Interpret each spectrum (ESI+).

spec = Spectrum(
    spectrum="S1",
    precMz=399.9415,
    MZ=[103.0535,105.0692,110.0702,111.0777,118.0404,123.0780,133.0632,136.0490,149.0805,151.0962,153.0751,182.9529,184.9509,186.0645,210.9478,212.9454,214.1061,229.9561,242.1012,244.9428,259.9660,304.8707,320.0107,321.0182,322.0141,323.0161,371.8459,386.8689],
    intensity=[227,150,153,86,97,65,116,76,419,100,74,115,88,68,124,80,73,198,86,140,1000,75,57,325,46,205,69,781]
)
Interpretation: Fragments with one fitting formula: 105.0692 C8H9+, 103.0535 C8H7+. Formula: undetermined. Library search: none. Retention 6.2 min.

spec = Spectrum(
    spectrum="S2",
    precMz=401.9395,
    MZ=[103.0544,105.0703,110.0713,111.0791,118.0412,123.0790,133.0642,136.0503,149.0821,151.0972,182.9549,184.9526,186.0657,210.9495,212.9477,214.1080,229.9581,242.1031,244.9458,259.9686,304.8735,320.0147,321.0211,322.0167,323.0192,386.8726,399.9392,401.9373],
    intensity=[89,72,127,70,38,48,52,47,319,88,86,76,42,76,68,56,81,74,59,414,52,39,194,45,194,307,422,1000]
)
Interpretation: Fragments with one fitting formula: 105.0703 C8H9+, 103.0544 C8H7+. Formula: undetermined. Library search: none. Retention 6.3 min.

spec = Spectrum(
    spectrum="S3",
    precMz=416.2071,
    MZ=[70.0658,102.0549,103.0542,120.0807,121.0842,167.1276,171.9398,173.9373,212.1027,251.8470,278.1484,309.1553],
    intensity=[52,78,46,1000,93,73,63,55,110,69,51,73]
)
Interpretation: Fragments with one fitting formula: 120.0807 C8H10N+, 102.0549 C4H8NO2+, 70.0658 C4H8N+. Formula: undetermined. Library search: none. Retention 6.3 min.

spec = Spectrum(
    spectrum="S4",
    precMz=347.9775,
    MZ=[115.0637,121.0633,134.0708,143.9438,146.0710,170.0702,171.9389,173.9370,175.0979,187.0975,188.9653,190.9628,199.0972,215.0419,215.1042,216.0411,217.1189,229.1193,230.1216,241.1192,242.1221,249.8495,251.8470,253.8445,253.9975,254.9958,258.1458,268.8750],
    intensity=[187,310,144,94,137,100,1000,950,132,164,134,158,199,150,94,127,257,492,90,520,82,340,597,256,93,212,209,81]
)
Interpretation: Fragments with one fitting formula: 146.0710 C8H8N3+, 134.0708 C7H8N3+. Formula: undetermined. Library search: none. Retention 6.3 min.

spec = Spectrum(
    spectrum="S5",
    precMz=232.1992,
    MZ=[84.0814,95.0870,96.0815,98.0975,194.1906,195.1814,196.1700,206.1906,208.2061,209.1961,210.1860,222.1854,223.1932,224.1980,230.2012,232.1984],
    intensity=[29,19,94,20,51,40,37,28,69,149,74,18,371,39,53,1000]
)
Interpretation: Formula: undetermined. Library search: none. Retention 6.3 min.

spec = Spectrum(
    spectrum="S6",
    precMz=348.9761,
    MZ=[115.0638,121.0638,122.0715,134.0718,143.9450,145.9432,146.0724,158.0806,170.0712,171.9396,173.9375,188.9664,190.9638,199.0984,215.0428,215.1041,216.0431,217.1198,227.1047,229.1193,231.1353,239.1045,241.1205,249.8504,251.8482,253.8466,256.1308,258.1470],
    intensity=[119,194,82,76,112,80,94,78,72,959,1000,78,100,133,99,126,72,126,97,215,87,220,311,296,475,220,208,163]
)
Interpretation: Formula: undetermined. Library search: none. Retention 6.4 min.

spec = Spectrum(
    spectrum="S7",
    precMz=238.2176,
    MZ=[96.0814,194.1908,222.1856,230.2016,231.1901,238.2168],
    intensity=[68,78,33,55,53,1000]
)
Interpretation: Ion formula probably C15H28NO+. Retention 6.4 min.
Structure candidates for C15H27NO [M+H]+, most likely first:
- 2-heptyl-1-azabicyclo[3.3.1]nonan-4-one, CCCCCCCC1CC(=O)C2CCCN1C2 0.06
- Myrmicarin 237B, CCCCC1CCC2CCCC(C(=O)CC)N12 0.05
- not listed 0.89
Annotated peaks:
- 96.0814 = C6H10N+
- 194.1908 = C13H24N+ loss of C2H4O
- 222.1856 = C14H24NO+ loss of CH4
- 238.2168 = C15H28NO+ (precursor)

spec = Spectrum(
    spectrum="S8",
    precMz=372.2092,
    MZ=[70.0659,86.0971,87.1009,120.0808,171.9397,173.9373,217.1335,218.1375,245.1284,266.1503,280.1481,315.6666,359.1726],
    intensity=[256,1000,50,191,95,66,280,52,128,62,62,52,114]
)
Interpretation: Fragments with one fitting formula: 120.0808 C8H10N+, 86.0971 C5H12N+, 70.0659 C4H8N+. Formula: undetermined. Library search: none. Retention 6.6 min.

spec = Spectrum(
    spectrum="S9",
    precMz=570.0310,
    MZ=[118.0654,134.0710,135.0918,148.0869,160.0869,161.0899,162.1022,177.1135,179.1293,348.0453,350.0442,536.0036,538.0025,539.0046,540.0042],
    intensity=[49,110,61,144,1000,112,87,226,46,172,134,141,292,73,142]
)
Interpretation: Neutral losses: CH4O to 538.0025. Fragments with one fitting formula: 162.1022 C9H12N3+, 160.0869 C9H10N3+, 148.0869 C8H10N3+, 135.0918 C8H11N2+, 134.0710 C7H8N3+. Formula: undetermined. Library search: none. Retention 6.7 min.

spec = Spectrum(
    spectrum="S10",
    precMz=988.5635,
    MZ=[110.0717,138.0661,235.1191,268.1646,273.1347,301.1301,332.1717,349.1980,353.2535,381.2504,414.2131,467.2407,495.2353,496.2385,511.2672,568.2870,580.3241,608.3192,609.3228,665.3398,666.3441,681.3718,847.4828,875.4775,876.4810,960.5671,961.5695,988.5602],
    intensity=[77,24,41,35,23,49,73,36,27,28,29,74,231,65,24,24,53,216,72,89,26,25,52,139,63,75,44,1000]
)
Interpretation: Ion C50H74N11O10+, likely [M+H]+ of C50H73N11O10; structure open. Retention 6.7 min.
Annotated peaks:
- 110.0717 = C5H8N3+
- 138.0661 = C6H8N3O+
- 960.5671 = C49H74N11O9+ loss of CO
- 988.5602 = C50H74N11O10+ (precursor)

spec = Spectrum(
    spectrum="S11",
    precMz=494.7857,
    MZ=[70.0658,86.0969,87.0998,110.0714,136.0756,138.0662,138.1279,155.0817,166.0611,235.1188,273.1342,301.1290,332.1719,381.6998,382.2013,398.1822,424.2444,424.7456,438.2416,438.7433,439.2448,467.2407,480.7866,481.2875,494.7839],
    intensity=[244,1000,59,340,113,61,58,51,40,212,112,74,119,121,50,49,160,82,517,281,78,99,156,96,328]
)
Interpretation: Fragments with one fitting formula: 138.1279 C9H16N+, 138.0662 C6H8N3O+, 86.0969 C5H12N+, 70.0658 C4H8N+. Formula: undetermined. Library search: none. Retention 6.8 min.

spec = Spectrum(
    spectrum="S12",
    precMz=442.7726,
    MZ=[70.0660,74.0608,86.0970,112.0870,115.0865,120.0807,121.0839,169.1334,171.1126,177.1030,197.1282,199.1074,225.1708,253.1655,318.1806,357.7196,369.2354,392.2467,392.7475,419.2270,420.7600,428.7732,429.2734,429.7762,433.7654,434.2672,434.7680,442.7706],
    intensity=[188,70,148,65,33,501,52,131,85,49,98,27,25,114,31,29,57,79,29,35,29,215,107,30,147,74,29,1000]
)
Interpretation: Fragments with one fitting formula: 120.0807 C8H10N+, 115.0865 C5H11N2O+, 86.0970 C5H12N+, 74.0608 C3H8NO+, 70.0660 C4H8N+. Formula: undetermined. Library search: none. Retention 6.8 min.

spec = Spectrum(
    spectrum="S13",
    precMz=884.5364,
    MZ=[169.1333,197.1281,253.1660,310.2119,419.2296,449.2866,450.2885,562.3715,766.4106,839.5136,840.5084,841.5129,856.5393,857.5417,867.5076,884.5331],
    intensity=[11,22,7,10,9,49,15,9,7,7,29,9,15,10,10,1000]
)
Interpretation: Neutral losses: NH3 to 867.5076, CO to 856.5393, CH3NO to 839.5136. Formula: undetermined. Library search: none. Retention 6.8 min.

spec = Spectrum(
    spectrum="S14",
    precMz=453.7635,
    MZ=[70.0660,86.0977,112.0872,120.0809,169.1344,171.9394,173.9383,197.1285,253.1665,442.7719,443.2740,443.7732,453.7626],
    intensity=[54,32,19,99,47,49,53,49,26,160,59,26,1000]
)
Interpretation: Fragments with one fitting formula: 169.1344 C9H17N2O+, 120.0809 C8H10N+, 70.0660 C4H8N+. Formula: undetermined. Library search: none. Retention 6.9 min.

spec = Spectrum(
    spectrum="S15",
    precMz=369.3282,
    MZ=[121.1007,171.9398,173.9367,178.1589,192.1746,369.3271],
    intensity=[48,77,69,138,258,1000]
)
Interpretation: Ion C25H41N2+, likely [M+H]+ of C25H40N2; structure open. This scan alone may not settle the call. Retention 7.0 min.
Structure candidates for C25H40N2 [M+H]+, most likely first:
- Haliclonadiamine, C1=CC2C(CC3CCCCC32)NCCCNC2CC3CCCCC3C2C=C1 0.24
- 1,3-bis(1-tricyclo[5.3.1.03,9]undecanyl)imidazolidine, C1CC2CC3CC(N4CCN(C56CC7CCCC(C5)C(C7)C6)C4)(C2)CC3C1 0.06
- 1,4-bis(2-adamantyl)-1,4-diazepane, C1CN(C2C3CC4CC(C3)CC2C4)CCN(C2C3CC4CC(C3)CC2C4)C1 0.05
- not listed 0.65
Annotated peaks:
- 121.1007 = C9H13+
- 178.1589 = C12H20N+
- 192.1746 = C13H22N+
- 369.3271 = C25H41N2+ (precursor)

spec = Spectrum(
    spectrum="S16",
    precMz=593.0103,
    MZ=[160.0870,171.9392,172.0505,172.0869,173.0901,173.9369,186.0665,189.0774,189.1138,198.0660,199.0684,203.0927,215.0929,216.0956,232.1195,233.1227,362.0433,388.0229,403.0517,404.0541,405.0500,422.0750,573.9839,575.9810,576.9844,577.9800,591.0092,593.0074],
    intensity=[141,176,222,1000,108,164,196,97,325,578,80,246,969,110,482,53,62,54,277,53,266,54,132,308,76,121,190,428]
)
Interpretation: Neutral losses: NH3 to 575.9810. Fragments with one fitting formula: 172.0869 C10H10N3+, 160.0870 C9H10N3+. Formula: undetermined. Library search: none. Retention 7.4 min.

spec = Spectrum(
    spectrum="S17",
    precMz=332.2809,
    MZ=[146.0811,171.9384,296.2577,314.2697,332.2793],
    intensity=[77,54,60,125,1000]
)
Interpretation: Ion C18H38NO4+, likely [M+H]+ of C18H37NO4; structure open. Retention 7.5 min.
Structure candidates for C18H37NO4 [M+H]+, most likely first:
- 1-dodecyl-2-(hydroxymethyl)piperidine-3,4,5-triol, CCCCCCCCCCCCN1CC(O)C(O)C(O)C1CO 0.42
- batzellaside A, CCCCCCCCCCC(O)CC1CC(O)C(O)C(CO)N1 0.09
- CCCCCCCCCCCCC(O)C1NC(CO)C(O)C1O 0.08
- not listed 0.41
Annotated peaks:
- 146.0811 = C6H12NO3+
- 296.2577 = C18H34NO2+ loss of 2 H2O
- 314.2697 = C18H36NO3+ loss of H2O
- 332.2793 = C18H38NO4+ (precursor)

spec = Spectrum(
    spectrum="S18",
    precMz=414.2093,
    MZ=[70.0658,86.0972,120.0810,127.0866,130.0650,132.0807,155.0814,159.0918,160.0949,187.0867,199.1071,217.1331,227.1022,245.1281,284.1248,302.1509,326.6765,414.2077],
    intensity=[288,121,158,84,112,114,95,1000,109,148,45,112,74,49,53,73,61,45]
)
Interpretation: Fragments with one fitting formula: 159.0918 C10H11N2+, 132.0807 C9H10N+, 130.0650 C9H8N+, 120.0810 C8H10N+, 86.0972 C5H12N+, 70.0658 C4H8N+. Formula: undetermined. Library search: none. Retention 7.5 min.

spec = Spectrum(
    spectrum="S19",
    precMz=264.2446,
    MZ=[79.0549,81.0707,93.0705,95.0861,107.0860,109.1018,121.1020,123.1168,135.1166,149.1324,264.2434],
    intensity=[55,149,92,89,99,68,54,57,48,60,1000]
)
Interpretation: Ion C16H30N3+, likely [M+H]+ of C16H29N3; structure open. Retention 8.2 min.
Annotated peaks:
- 79.0549 = C6H7+
- 81.0707 = C6H9+
- 93.0705 = C7H9+
- 95.0861 = C7H11+
- 107.0860 = C8H11+
- 109.1018 = C8H13+
- 121.1020 = C9H13+
- 123.1168 = C9H15+
- 135.1166 = C10H15+
- 149.1324 = C11H17+
- 264.2434 = C16H30N3+ (precursor)

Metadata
Organism: Axinella (sponge)
Material: frozen sponge tissue
Extract: dichloromethane-methanol (1:1)
Setting: Solomon Islands
Method: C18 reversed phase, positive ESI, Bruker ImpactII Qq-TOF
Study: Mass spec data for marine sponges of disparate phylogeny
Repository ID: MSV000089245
